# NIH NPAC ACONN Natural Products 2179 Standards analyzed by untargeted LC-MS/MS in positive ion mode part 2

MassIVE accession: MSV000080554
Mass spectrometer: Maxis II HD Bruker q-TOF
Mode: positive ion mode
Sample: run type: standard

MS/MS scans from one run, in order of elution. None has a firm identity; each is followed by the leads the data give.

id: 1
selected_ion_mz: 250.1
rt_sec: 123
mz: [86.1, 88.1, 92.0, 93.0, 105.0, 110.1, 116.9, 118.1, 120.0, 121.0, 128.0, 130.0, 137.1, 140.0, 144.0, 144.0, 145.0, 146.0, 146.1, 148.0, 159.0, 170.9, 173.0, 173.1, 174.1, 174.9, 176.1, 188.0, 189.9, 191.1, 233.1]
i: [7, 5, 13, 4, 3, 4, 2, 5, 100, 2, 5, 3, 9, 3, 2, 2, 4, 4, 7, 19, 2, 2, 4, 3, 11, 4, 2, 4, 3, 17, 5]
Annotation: Ion C12H16N3O3+, likely [M+H]+ of C12H15N3O3; structure open.
Candidates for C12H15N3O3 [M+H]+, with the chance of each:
2-[[(2S)-2-acetamidopropanoyl]amino]benzamide, CC(=O)NC(C)C(=O)Nc1ccccc1C(N)=O, p=38%
not listed, p=62%

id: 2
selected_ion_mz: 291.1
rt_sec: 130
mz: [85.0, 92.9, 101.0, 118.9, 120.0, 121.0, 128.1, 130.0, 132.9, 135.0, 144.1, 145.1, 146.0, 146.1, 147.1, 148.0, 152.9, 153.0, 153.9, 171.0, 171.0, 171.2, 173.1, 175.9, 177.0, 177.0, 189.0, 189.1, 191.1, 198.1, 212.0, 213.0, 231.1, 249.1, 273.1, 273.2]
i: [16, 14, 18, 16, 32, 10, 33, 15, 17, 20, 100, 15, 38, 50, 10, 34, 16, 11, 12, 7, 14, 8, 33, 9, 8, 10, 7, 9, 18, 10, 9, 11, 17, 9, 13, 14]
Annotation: Tentative composition C14H15N2O5+. This ion alone may not settle the call.

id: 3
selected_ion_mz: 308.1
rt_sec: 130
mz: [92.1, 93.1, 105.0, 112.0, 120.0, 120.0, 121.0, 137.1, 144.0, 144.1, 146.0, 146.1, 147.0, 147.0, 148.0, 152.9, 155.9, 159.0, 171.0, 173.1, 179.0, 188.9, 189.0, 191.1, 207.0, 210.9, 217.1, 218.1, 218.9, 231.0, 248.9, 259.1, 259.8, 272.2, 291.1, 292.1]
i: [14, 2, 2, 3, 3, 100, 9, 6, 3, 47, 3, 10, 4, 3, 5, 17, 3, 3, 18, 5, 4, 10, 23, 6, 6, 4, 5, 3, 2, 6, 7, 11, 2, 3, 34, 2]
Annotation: Ion C14H18N3O5+, likely [M+H]+ of C14H17N3O5; structure open.
Candidates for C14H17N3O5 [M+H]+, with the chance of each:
COC(=O)CC(=O)NC(C)C(=O)Nc1ccccc1C(N)=O (in silico), p=19%
not listed, p=81%

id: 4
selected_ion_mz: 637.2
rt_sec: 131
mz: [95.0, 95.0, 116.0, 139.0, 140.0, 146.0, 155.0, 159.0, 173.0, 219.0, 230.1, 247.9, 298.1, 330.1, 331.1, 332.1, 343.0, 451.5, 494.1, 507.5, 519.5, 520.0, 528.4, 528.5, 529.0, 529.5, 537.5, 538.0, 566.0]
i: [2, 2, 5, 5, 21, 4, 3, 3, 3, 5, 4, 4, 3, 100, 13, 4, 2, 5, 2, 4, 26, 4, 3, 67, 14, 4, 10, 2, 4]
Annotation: Tentative composition C28H34N6NaO10+. This ion alone may not settle the call.

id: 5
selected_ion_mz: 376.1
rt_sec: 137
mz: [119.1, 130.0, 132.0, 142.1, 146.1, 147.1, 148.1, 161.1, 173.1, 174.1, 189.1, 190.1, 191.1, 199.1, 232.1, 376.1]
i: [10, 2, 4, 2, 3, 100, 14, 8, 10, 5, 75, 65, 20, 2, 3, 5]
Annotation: Tentative composition C20H19NNaO5+. This ion alone may not settle the call.

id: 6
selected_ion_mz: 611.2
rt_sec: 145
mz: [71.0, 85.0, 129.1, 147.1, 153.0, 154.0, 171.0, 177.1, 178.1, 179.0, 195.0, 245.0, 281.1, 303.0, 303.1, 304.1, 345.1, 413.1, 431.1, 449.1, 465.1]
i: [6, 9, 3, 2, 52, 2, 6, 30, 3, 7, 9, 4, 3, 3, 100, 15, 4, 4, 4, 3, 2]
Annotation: [M+H]+ of C28H34O15; a weak lead is Hesperidin, COc1ccc(C2CC(=O)c3c(O)cc(OC4OC(COC5OC(C)C(O)C(O)C5O)C(O)C(O)C4O)cc3O2)cc1O or something close to it.
Candidates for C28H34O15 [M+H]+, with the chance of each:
Hesperidin, COc1ccc(C2CC(=O)c3c(O)cc(OC4OC(COC5OC(C)C(O)C(O)C5O)C(O)C(O)C4O)cc3O2)cc1O, p=51%
Neohesperidin, COc1ccc(C2CC(=O)c3c(O)cc(OC4OC(CO)C(O)C(O)C4OC4OC(C)C(O)C(O)C4O)cc3O2)cc1O, p=15%
not listed, p=34%

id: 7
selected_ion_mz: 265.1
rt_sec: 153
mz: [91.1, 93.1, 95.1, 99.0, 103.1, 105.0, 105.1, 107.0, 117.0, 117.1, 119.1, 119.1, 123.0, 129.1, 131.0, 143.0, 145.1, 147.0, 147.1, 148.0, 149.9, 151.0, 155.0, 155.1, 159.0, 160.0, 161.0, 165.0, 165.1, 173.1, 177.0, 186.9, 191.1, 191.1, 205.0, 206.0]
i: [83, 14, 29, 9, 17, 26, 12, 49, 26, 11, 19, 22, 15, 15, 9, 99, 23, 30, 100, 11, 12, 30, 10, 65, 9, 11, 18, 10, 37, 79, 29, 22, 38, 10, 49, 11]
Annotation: The ion is C15H21O4+.

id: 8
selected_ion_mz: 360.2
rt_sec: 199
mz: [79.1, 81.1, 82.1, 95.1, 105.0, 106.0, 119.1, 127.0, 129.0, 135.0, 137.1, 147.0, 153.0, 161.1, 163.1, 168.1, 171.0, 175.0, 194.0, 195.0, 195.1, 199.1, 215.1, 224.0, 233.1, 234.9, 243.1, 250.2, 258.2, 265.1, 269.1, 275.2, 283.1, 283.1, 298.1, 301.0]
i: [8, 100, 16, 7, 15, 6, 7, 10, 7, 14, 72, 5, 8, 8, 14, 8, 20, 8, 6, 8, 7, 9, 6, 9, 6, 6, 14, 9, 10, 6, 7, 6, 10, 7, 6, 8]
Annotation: Tentative composition C17H30NO7+. The call may need more than this one scan.

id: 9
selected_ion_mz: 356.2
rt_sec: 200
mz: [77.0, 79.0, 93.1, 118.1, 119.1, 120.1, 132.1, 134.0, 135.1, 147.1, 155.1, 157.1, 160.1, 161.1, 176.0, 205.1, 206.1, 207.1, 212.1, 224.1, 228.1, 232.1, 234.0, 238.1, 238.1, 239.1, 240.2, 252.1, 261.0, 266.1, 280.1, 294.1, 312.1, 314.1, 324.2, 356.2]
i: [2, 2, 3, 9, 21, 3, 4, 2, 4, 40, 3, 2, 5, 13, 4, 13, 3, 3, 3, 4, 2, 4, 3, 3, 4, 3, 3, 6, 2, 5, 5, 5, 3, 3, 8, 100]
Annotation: Tentative composition C21H26NO4+.

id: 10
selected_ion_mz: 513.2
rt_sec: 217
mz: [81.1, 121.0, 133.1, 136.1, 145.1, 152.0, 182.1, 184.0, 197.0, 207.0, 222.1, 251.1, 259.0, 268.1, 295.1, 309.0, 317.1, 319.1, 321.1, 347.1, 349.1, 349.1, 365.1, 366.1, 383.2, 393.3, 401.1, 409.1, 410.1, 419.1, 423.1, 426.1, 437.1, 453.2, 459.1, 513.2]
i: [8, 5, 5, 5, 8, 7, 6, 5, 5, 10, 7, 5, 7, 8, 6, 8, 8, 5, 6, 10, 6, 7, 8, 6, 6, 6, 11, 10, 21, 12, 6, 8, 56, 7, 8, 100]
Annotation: Ion C29H29N4O5+, likely [M+H]+ of C29H28N4O5; structure open. This scan alone may not settle the call.

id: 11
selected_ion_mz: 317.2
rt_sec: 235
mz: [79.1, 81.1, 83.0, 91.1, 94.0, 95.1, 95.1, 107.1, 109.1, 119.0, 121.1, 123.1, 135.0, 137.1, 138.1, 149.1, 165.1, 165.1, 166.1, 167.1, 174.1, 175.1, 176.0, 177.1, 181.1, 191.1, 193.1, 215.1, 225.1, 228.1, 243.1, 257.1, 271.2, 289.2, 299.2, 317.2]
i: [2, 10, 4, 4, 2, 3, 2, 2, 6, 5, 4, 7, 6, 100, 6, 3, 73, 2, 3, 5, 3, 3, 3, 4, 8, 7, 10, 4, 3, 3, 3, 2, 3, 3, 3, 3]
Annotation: [M+H]+ of C19H24O4; a weak lead is CCC(C)C=C(C)C=CC(=O)Cc1cc(O)c(C)c(O)c1C=O or something close to it. Class: Prenol lipids.
Candidates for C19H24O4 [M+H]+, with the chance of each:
CCC(C)C=C(C)C=CC(=O)Cc1cc(O)c(C)c(O)c1C=O, p=48%
not listed, p=52%

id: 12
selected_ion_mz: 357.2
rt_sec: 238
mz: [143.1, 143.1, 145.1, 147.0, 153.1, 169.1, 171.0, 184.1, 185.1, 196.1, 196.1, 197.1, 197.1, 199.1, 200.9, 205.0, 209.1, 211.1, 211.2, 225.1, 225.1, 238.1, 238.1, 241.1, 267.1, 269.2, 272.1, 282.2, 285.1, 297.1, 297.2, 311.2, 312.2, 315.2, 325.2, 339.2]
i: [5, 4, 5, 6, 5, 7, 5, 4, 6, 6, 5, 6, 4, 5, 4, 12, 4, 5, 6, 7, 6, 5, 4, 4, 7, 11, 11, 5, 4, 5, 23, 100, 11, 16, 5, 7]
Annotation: Tentative composition C22H29O4+.
